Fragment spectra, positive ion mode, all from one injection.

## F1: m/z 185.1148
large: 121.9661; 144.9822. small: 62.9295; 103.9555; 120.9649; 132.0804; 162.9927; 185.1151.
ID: Reads as inorganic or metal-containing ion. Confidence 0.80. RT = 703 s

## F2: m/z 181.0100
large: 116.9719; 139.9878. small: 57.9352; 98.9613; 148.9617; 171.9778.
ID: Reads as inorganic or metal-containing ion. Confidence 0.80. RT = 580 s

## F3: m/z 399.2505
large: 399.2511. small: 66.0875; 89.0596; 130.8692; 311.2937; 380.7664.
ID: Ion formula probably C18H40O7P+. RT = 521 s

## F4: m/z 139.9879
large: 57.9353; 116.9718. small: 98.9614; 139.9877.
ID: Reads as inorganic or metal-containing ion. Confidence 0.80. RT = 655 s

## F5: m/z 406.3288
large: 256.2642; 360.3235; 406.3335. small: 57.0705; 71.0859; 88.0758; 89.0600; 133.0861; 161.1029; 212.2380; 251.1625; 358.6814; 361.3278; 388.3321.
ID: Losses from the precursor: CH2O2 to 360.3235. Low-mass fragments fit 89.0600 C4H9O2+, 71.0859 C5H11+, 57.0705 C4H9+. Formula candidates: C23H45NNaO3+ (score 0.10, explains 72%). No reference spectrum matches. RT = 502 s

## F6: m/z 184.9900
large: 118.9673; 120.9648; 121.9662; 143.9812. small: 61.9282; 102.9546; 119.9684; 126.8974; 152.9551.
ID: Reads as inorganic or metal-containing ion. Confidence 0.80. RT = 582 s

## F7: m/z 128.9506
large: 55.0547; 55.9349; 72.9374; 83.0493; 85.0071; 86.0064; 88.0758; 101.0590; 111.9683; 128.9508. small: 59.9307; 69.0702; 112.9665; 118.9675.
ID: Reads as inorganic or metal-containing ion. A better scan would help confirm this. Confidence 0.78. RT = 503 s

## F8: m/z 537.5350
large: 281.2948 [C18H37N2+]; 282.2784 [C18H36NO+]; 299.3050 [C18H39N2O+]. small: 283.2822; 537.5356 [C34H69N2O2+ (precursor)].
ID: Tentatively N-[2-(hexadecanoylamino)ethyl]hexadecanamide, CCCCCCCCCCCCCCCC(=O)NCCNC(=O)CCCCCCCCCCCCCCC or a related isomer (C34H68N2O2, [M+H]+). Confidence 0.68. RT = 688 s.
Structure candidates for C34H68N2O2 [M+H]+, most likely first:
- N-[2-(hexadecanoylamino)ethyl]hexadecanamide, CCCCCCCCCCCCCCCC(=O)NCCNC(=O)CCCCCCCCCCCCCCC 0.68
- other 0.32

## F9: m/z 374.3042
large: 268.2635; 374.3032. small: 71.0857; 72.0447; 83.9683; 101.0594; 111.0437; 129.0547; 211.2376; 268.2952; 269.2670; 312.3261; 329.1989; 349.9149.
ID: Low-mass fragments fit 72.0447 C3H6NO+, 71.0857 C5H11+. Formula candidates: C24H40NO2+ (score 0.36, explains 44%). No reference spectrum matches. RT = 538 s

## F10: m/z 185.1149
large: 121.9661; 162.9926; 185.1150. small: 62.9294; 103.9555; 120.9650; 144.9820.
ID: Reads as inorganic or metal-containing ion. Confidence 0.80. RT = 502 s

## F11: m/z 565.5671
large: 281.2948 [C18H37N2+]; 282.2786 [C18H36NO+]; 309.3256 [C20H41N2+]; 310.3095 [C20H40NO+]. small: 57.0704; 59.0496 [C3H7O+]; 71.0859 [C5H11+]; 85.1012; 89.0597; 283.2822; 299.3051 [C18H39N2O+]; 311.3129; 327.3370 [C20H43N2O+]; 565.5681 [C36H73N2O2+ (precursor)].
ID: [M+H]+ of C36H72N2O2; probably N-[2-(hexadecanoylamino)ethyl]octadecanamide, CCCCCCCCCCCCCCCCCC(=O)NCCNC(=O)CCCCCCCCCCCCCCC or a near isomer. Confidence 0.73. RT = 573 s.
Structure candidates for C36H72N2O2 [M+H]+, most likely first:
- N-[2-(hexadecanoylamino)ethyl]octadecanamide, CCCCCCCCCCCCCCCCCC(=O)NCCNC(=O)CCCCCCCCCCCCCCC 0.73
- other 0.27

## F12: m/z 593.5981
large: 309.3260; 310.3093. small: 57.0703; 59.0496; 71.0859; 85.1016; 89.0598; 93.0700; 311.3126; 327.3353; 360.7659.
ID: The ion is C38H77N2O2+. RT = 700 s

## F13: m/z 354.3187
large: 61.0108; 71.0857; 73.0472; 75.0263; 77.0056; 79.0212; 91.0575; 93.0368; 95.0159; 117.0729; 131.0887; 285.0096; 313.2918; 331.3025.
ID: Low-mass fragments fit 71.0857 C5H11+. No confident formula. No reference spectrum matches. RT = 528 s

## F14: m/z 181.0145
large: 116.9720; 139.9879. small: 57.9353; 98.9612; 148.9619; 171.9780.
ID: Reads as inorganic or metal-containing ion. Confidence 0.80. RT = 643 s

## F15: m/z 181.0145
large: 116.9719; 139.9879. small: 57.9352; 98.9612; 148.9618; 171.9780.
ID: Reads as inorganic or metal-containing ion. Confidence 0.80. RT = 612 s

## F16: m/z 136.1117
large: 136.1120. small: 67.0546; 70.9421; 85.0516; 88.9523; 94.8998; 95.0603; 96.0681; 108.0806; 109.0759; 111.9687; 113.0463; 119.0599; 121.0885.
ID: The ion is C9H14N+. RT = 501 s

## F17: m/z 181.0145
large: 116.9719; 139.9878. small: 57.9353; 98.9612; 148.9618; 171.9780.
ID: Reads as inorganic or metal-containing ion. Confidence 0.80. RT = 591 s

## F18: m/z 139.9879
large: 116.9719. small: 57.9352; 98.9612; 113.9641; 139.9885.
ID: Reads as inorganic or metal-containing ion. Confidence 0.80. RT = 623 s

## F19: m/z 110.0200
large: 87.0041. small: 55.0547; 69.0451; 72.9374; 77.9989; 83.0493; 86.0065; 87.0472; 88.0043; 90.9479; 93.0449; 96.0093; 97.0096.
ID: No confident formula. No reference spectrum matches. RT = 537 s

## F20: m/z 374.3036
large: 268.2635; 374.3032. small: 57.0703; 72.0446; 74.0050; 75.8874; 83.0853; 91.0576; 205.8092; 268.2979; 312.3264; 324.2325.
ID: Low-mass fragments fit 72.0446 C3H6NO+, 57.0703 C4H9+. No confident formula. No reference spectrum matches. RT = 494 s

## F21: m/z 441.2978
large: 89.0598; 441.2965 [C26H42NaO4+ (precursor)]. small: 57.0704 [C4H9+]; 59.0496 [C3H7O+]; 71.0859 [C5H11+]; 84.8989; 133.0864; 139.0097; 247.2889; 292.1786; 305.7006; 423.3800.
ID: C26H42NaO4+; most likely C26H42O4 as [M+Na]+. No structure assigned. Another ion of the same compound would help confirm this. Confidence 0.90. RT = 557 s

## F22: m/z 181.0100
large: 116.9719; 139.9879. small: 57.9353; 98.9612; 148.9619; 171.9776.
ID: Reads as inorganic or metal-containing ion. Confidence 0.80. RT = 633 s

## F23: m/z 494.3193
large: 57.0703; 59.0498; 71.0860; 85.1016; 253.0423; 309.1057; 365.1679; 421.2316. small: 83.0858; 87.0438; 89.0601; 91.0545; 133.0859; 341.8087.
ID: Low-mass fragments fit 133.0859 C6H13O3+, 91.0545 C7H7+, 89.0601 C4H9O2+, 87.0438 C4H7O2+, 85.1016 C6H13+, 83.0858 C6H11+, 71.0860 C5H11+, 59.0498 C3H7O+, 57.0703 C4H9+. No confident formula. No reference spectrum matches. RT = 568 s

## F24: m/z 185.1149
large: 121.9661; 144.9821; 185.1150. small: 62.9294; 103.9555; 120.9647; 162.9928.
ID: Reads as inorganic or metal-containing ion. Confidence 0.80. RT = 524 s

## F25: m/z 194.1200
large: 135.0440 [C8H7O2+ loss of C3H9N]; 194.1174 [C11H16NO2+ (precursor)]. small: 58.0655 [C3H8N+]; 71.9404; 88.0758 [C4H10NO+]; 89.0599; 107.0491; 111.9683; 112.9668; 129.9788; 130.9664; 136.0475; 138.0663; 148.9771.
ID: C11H16NO2+; most likely C11H15NO2 as [M+H]+. No structure assigned. Confidence 0.81. RT = 511 s

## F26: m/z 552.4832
large: 57.0704 [C4H9+]; 59.0496 [C3H7O+]; 71.0858 [C5H11+]; 85.1013 [C6H13+]; 89.0598; 133.0860. small: 69.0702 [C5H9+]; 83.0857 [C6H11+]; 87.0442 [C4H7O2+]; 103.0752 [C5H11O2+]; 117.0911 [C6H13O2+]; 177.1122; 282.2786 [C18H36NO+]; 535.4592.
ID: Tentatively CCCCCCCCCCCCCCCCCCOCCOCCOCCOCCOCCOCCO or a related isomer (C30H62O7, [M+NH4]+). Confidence 0.64. RT = 550 s.
Structure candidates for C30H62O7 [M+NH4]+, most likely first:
- CCCCCCCCCCCCCCCCCCOCCOCCOCCOCCOCCOCCO 0.64
- other 0.36

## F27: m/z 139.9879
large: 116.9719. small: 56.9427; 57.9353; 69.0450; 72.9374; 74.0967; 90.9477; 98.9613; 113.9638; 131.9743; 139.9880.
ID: Probably not a sample metabolite as such: nickel adduct ion, NiC4H6N2+. Confidence 0.60. RT = 538 s

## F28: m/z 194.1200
large: 135.0440 [C8H7O2+ loss of C3H9N]; 194.1166 [C11H16NO2+ (precursor)]. small: 58.0656 [C3H8N+]; 69.0449; 70.0652 [C4H8N+]; 88.0757 [C4H10NO+]; 89.0594; 122.0597 [C7H8NO+ loss of C4H8O]; 132.1015; 135.0915; 136.0864; 152.0817; 152.1184; 176.0813.
ID: C11H16NO2+; most likely C11H15NO2 as [M+H]+. No structure assigned. Confidence 0.85. RT = 706 s

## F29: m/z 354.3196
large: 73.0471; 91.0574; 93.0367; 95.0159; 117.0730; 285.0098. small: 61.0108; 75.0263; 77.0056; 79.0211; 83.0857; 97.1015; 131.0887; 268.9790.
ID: Low-mass fragments fit 97.1015 C7H13+, 83.0857 C6H11+. No confident formula. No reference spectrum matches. RT = 495 s

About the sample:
Instrument: Q Exactive
Sample metadata: method: C18 reverse phase, positive mode, Q Exactive; material: standard mix; run type: standard
Title: CMI - SEED - Cecum Metabolomics
Tags: rat, cecum, SEED, CMI
MassIVE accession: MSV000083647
